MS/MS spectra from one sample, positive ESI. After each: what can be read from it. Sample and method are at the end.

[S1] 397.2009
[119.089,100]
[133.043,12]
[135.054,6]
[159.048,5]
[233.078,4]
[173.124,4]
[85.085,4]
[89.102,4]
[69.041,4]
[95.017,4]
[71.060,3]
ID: Composition C24H29O5+; not identified further. This scan alone may not settle the call. Some main peaks are unassigned, so the spectrum may be mixed. Retention time: 13.8 min.

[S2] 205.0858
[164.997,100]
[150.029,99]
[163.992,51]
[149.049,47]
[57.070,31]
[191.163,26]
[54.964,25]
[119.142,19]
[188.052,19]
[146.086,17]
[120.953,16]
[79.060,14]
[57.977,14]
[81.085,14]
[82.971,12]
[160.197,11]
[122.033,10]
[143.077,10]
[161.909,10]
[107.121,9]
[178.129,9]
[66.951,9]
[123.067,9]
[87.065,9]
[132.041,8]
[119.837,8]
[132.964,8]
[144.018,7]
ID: Tentative composition C12H13O3+. Some main peaks are unassigned, so the spectrum may be mixed. Retention time: 13.8 min.

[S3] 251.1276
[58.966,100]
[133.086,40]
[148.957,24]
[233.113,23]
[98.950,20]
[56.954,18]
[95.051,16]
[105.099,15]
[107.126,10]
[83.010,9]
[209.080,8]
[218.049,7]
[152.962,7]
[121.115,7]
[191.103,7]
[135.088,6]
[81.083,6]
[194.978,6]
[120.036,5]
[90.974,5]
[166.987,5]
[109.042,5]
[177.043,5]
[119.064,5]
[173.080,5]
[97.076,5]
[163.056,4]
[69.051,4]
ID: Fragments: 209.080 C11H13O4+, 173.080 C8H13O4+. Tentative composition C14H19O4+. Some main peaks are unassigned, so the spectrum may be mixed. Retention time: 13.8 min.

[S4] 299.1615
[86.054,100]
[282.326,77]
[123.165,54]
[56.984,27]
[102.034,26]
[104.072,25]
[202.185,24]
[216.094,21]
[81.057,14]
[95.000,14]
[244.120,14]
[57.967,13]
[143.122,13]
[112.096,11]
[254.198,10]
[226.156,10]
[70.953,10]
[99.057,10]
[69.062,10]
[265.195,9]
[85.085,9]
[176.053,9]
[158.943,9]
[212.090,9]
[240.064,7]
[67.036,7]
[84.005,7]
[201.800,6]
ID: Likely siloxane background ion. This scan alone may not settle the call. Retention time: 13.8 min.

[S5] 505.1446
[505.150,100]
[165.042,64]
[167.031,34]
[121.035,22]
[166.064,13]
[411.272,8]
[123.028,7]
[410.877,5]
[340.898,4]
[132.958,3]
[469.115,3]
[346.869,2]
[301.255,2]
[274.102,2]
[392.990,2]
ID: Formula: undetermined. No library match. Retention time: 13.8 min.

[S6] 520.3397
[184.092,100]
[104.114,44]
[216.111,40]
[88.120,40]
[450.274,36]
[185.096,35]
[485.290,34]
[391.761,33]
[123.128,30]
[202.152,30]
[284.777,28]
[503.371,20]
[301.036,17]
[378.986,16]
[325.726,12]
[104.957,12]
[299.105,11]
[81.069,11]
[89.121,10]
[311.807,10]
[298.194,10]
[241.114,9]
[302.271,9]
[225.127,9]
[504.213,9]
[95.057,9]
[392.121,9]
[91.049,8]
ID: Composition C26H51NO7P+; not identified further. This scan alone may not settle the call. Some main peaks are unassigned, so the spectrum may be mixed. Retention time: 13.8 min.

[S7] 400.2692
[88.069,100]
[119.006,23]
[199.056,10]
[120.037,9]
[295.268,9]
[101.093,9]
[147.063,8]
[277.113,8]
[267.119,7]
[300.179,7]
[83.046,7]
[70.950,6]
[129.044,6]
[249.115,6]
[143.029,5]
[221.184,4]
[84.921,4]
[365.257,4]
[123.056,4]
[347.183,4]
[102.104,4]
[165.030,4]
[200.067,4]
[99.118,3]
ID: Tentative composition C21H38NO6+. Some main peaks are unassigned, so the spectrum may be mixed. Retention time: 13.8 min.

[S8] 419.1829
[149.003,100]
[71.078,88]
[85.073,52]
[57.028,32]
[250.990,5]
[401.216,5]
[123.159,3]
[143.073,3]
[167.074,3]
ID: Tentative composition C24H28NaO5+. Another ion of the same compound would help confirm this. Some main peaks are unassigned, so the spectrum may be mixed. Retention time: 13.8 min.

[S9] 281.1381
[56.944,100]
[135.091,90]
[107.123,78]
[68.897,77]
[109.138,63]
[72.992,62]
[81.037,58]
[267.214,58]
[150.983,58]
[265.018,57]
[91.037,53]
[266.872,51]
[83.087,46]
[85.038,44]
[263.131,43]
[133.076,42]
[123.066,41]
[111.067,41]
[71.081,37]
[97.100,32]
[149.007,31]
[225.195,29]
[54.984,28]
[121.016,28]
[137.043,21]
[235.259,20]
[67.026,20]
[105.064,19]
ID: Formula: undetermined. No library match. Retention time: 13.9 min.

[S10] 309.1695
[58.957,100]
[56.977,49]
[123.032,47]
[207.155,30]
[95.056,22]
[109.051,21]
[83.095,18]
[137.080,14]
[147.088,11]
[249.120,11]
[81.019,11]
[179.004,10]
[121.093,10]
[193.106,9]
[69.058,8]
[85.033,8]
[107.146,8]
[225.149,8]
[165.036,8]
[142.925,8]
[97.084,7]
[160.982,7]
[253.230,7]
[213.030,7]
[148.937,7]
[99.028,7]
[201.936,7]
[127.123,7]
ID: Tentative composition C17H25O5+. This scan alone may not settle the call. Some main peaks are unassigned, so the spectrum may be mixed. Retention time: 13.9 min.

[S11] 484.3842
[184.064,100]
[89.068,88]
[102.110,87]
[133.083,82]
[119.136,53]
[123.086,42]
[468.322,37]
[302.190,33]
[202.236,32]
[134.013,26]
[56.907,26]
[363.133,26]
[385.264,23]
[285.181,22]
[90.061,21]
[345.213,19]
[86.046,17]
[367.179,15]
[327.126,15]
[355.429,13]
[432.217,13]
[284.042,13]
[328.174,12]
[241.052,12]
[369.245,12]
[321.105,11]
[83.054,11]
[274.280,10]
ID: Composition C24H54NO8+; not identified further. This scan alone may not settle the call. Some main peaks are unassigned, so the spectrum may be mixed. Retention time: 13.9 min.

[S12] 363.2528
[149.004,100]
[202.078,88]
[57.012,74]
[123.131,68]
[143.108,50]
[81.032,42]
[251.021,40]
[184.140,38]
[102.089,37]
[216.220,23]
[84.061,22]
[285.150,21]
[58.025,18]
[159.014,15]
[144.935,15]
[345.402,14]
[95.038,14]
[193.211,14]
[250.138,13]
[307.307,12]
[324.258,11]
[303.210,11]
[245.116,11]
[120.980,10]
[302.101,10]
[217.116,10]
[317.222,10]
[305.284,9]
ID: Tentative composition C22H35O4+. Some main peaks are unassigned, so the spectrum may be mixed. Retention time: 13.9 min.

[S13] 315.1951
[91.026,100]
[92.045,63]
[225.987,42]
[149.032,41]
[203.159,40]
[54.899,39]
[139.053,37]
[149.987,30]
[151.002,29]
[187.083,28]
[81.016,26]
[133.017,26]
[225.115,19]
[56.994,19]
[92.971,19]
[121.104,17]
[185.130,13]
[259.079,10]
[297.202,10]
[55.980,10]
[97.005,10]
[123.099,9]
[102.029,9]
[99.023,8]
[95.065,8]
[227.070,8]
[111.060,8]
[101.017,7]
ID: Tentative composition C20H27O3+. This scan alone may not settle the call. Some main peaks are unassigned, so the spectrum may be mixed. Retention time: 13.9 min.

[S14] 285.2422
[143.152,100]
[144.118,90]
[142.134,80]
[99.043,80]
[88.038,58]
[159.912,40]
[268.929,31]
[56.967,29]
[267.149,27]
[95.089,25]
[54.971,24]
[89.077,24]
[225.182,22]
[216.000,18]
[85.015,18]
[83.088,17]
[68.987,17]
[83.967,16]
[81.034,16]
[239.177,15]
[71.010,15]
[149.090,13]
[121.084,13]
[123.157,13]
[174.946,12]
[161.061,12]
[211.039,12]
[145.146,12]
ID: Peaks explained: 99.043 C5H7O2+, 81.034 C5H5O+. Tentative composition C17H33O3+. Some main peaks are unassigned, so the spectrum may be mixed. Retention time: 13.9 min.

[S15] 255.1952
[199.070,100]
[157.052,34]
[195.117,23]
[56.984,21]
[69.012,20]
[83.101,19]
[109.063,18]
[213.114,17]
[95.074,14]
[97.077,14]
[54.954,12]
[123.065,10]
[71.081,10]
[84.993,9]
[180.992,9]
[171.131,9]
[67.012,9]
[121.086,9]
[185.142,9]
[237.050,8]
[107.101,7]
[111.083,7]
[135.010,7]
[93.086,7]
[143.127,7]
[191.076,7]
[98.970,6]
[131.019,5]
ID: Tentative composition C15H27O3+. This scan alone may not settle the call. Some main peaks are unassigned, so the spectrum may be mixed. Retention time: 13.9 min.

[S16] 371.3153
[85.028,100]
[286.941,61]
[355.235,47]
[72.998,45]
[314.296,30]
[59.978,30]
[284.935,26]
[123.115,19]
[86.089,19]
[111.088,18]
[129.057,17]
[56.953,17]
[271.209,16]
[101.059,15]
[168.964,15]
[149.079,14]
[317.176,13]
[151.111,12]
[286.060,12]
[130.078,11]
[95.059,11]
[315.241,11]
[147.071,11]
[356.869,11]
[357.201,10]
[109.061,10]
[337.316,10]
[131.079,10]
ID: Fragments: 151.111 C10H15O+, 101.059 C5H9O2+, 85.028 C4H5O2+. Tentative composition C22H43O4+. Some main peaks are unassigned, so the spectrum may be mixed. Retention time: 13.9 min.

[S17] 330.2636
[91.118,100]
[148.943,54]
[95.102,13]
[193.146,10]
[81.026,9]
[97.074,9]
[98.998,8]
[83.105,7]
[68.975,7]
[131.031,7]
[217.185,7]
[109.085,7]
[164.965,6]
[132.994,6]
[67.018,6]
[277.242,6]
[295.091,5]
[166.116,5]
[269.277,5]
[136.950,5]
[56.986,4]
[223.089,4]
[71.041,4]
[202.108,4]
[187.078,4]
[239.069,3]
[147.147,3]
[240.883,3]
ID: Tentative composition C18H36NO4+. Some main peaks are unassigned, so the spectrum may be mixed. Retention time: 13.9 min.

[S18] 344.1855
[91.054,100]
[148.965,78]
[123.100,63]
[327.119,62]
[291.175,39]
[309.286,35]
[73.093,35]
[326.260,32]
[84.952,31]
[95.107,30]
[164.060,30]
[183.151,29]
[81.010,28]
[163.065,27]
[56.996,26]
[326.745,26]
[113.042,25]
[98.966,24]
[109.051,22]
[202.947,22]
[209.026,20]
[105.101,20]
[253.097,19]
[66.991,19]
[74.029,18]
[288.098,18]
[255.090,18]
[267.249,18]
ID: Peaks explained: 91.054 C7H7+, 56.996 C2HO2+. Composition C20H26NO4+; not identified further. Some main peaks are unassigned, so the spectrum may be mixed. Retention time: 13.9 min.

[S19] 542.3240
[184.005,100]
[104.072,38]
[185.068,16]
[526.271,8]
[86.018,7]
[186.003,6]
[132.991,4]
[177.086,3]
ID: Composition C28H49NO7P+; not identified further. This scan alone may not settle the call. Some main peaks are unassigned, so the spectrum may be mixed. Retention time: 13.9 min.

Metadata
Source: Homo sapiens
Acquired on: Orbitrap Eclipse
Sample: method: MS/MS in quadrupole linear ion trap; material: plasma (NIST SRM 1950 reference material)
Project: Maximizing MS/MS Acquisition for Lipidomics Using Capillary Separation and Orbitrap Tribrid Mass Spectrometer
Keywords: lipidomics, nanoLC, tribrid instrument
